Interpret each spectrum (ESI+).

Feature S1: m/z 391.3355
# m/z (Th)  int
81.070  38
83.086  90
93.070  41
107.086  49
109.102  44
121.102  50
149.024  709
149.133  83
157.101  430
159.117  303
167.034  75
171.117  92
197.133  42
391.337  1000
Small ions: 171.117 C13H15+, 159.117 C12H15+, 157.101 C12H13+, 149.133 C11H17+, 109.102 C8H13+, 107.086 C8H11+, 93.070 C7H9+, 83.086 C6H11+, 81.070 C6H9+. Eluted at 466 s.

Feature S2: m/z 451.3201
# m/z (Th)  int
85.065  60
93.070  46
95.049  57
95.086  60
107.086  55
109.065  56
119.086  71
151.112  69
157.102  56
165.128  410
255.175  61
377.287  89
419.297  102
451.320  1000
Small ions: 165.128 C11H17O+, 157.102 C12H13+, 151.112 C10H15O+, 119.086 C9H11+, 109.065 C7H9O+, 107.086 C8H11+, 95.086 C7H11+, 95.049 C6H7O+, 93.070 C7H9+, 85.065 C5H9O+. Formula candidates: C30H43O3+, score 0.39. Eluted at 469 s.

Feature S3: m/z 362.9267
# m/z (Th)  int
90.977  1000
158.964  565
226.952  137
Reads as salt cluster ion (C5H5O10Na6+). Eluted at 475 s.

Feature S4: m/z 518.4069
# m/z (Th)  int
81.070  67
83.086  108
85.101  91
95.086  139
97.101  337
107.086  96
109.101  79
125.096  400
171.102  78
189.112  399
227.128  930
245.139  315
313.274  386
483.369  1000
Best ion formula, uncertain: C28H56NO7+. Eluted at 477 s.
Peaks: 81.070 C6H9+; 83.086 C6H11+; 85.101 C6H13+; 95.086 C7H11+; 97.101 C7H13+; 107.086 C8H11+; 109.101 C8H13+; 125.096 C8H13O+; 171.102 C9H15O3+; 189.112 C9H17O4+; 227.128 C12H19O4+; 245.139 C12H21O5+; 313.274 C19H37O3+; 483.369 C28H51O6+ loss of H2O + NH3

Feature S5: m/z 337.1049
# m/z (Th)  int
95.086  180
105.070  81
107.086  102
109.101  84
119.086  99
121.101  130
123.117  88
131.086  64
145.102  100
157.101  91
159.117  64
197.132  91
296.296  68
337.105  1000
Best ion formula, uncertain: C18H18NaO5+. The call may need more than this one scan. Eluted at 483 s.
Peaks: 95.086 C7H11+; 105.070 C8H9+; 107.086 C8H11+; 109.101 C8H13+; 119.086 C9H11+; 131.086 C10H11+; 145.102 C11H13+; 157.101 C12H13+; 159.117 C12H15+; 197.132 C15H17+; 337.105 C18H18NaO5+ precursor

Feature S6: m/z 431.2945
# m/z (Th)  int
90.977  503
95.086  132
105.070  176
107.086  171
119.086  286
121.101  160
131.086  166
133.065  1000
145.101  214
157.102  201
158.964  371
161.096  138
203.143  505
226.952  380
C30H39O2+; most likely C30H38O2 as [M+H]+. No structure assigned. Eluted at 483 s.
Peaks: 95.086 C7H11+; 105.070 C8H9+; 107.086 C8H11+; 119.086 C9H11+; 131.086 C10H11+; 133.065 C9H9O+; 145.101 C11H13+; 157.102 C12H13+; 161.096 C11H13O+; 203.143 C14H19O+
Ranked candidates for C30H38O2 [M+H]+: CC(C=O)=CC=CC(C)=CC=CC=C(C)C=CC=C(C)C=CC1=C(C)C(=O)CCC1(C)C (in silico): 14%; other: 86%

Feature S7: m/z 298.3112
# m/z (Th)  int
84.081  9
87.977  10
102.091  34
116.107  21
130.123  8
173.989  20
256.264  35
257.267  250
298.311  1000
C19H40NO+; most likely C19H39NO as [M+H]+. No structure assigned. Eluted at 492 s.

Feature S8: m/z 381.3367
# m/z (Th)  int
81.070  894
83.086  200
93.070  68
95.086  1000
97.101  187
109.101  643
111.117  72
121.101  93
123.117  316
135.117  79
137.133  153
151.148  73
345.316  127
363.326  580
A weak lead: FA 24:1;O2, C24H46O4, [M+H-H2O]+. Eluted at 492 s.
Peaks: 81.070 C6H9+; 83.086 C6H11+; 93.070 C7H9+; 95.086 C7H11+; 97.101 C7H13+; 109.101 C8H13+; 111.117 C8H15+; 123.117 C9H15+; 135.117 C10H15+; 137.133 C10H17+; 151.148 C11H19+; 345.316 C24H41O+ loss of 2 H2O; 363.326 C24H43O2+ loss of H2O

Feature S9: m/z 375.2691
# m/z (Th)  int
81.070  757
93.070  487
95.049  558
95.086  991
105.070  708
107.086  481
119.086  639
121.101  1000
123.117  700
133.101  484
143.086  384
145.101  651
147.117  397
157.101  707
Best ion formula, uncertain: C27H35O+. Eluted at 495 s.
Peaks: 81.070 C6H9+; 93.070 C7H9+; 95.049 C6H7O+; 95.086 C7H11+; 105.070 C8H9+; 107.086 C8H11+; 119.086 C9H11+; 123.117 C9H15+; 133.101 C10H13+; 143.086 C11H11+; 145.101 C11H13+; 147.117 C11H15+; 157.101 C12H13+
Ranked candidates: 3-hydroxy-10'-apo-alpha-carotenal, CC(C=CC=O)=CC=CC=C(C)C=CC=C(C)C=CC1C(C)=CC(O)CC1(C)C as [M+H-H2O]+: 13%; CC(C=CC=O)=CC=CC=C(C)C=CC=C(C)C=CC1C(C)=CC=CC1(C)C as [M+H]+ (in silico): 9%; other: 78%

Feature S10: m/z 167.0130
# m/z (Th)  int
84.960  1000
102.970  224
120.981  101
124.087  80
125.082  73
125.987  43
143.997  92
Reads as inorganic or metal-containing ion. Eluted at 497 s.

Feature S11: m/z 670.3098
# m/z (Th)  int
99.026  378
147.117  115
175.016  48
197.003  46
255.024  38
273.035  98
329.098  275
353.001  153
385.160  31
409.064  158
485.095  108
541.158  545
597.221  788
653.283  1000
Mass differences fit NH3 to 653.283. Small ions: 147.117 C11H15+. Formula candidates: C39H45FN3O4S+, score 0.10. Eluted at 504 s.

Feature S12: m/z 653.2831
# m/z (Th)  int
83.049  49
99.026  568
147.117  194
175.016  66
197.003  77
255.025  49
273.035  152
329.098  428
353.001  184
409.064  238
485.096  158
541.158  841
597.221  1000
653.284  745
Mass differences fit C4H8 to 597.221. Small ions: 147.117 C11H15+. Eluted at 504 s.

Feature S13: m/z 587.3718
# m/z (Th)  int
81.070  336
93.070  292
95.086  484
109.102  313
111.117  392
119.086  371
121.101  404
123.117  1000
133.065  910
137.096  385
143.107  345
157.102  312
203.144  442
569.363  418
Formula candidates: C38H51O5+, score 0.64; C33H51N2O7+, score 0.21; C36H52NaO5+, score 0.09. If C38H51O5+: fragment formulas: 569.363 C38H49O4+, 203.144 C14H19O+, 157.102 C12H13+, 143.107 C8H15O2+, 137.096 C9H13O+, 133.065 C9H9O+, 123.117 C9H15+, 119.086 C9H11+, 111.117 C8H15+, 109.102 C8H13+, 95.086 C7H11+, 93.070 C7H9+, 81.070 C6H9+. Eluted at 511 s.

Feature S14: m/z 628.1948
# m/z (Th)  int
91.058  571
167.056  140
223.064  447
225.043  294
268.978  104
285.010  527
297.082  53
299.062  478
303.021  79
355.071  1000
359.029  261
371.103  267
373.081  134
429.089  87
Reads as siloxane background ion. Eluted at 520 s.

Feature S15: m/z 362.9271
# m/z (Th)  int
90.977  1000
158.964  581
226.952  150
Reads as salt cluster ion (C5H5O10Na6+). Eluted at 525 s.

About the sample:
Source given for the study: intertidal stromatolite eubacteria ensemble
MS platform: Q Exactive
Preparation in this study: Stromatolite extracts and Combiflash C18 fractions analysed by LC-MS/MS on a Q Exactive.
Setting: intertidal pool
Study: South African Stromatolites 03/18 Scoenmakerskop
